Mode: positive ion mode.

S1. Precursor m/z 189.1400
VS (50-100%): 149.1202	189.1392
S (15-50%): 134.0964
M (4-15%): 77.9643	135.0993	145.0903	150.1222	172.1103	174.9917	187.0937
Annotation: The ion is C12H17N2+. This scan alone may not settle the call. Retention 13.9 min.

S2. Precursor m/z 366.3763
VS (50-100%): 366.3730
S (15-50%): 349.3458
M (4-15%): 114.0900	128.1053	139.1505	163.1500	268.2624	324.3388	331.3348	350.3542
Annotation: Likely the lipid FA 24:1 amide (C24H47NO, [M+H]+). Retention 13.9 min.

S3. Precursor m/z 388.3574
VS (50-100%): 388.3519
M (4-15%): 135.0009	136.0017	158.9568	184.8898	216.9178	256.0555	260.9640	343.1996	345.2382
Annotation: Ion formula probably C24H47NNaO+. This ion alone may not settle the call. Retention 13.9 min.

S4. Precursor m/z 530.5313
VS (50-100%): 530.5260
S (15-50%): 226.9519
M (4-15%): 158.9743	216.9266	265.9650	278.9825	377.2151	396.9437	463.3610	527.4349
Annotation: Ion formula probably C34H69NNaO+. This ion alone may not settle the call. Retention 14.2 min.

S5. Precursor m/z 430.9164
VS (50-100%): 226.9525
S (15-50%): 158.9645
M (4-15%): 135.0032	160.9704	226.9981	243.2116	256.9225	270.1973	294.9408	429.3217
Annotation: Reads as inorganic or metal-containing ion. This scan alone may not settle the call. Retention 14.2 min.

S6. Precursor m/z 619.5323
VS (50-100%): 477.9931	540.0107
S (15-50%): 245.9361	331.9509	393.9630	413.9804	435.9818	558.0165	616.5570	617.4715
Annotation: Reads as inorganic or metal-containing ion. Retention 14.4 min.

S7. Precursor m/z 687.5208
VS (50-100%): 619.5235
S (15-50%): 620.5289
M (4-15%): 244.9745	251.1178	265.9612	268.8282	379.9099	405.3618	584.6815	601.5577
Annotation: Reads as inorganic or metal-containing ion. Retention 14.4 min.

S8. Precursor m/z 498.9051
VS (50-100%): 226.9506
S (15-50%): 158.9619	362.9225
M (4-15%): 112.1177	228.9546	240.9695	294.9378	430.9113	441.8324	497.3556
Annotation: Reads as inorganic or metal-containing ion. Retention 14.5 min.

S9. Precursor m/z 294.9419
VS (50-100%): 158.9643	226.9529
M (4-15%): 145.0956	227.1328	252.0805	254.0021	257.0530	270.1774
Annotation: Reads as inorganic or metal-containing ion. This scan alone may not settle the call. Retention 14.5 min.

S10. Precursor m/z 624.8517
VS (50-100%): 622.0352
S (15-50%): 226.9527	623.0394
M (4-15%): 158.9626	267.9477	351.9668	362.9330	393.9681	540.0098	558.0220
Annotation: Reads as inorganic or metal-containing ion. Retention 14.5 min.

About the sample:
Species: Actinomyces naeslundii
Mass spectrometer: maXis
Material: bacterial culture extract
Time: 5 h
Medium: SHI medium
Data set: Actinomyces naeslundi oral isolate
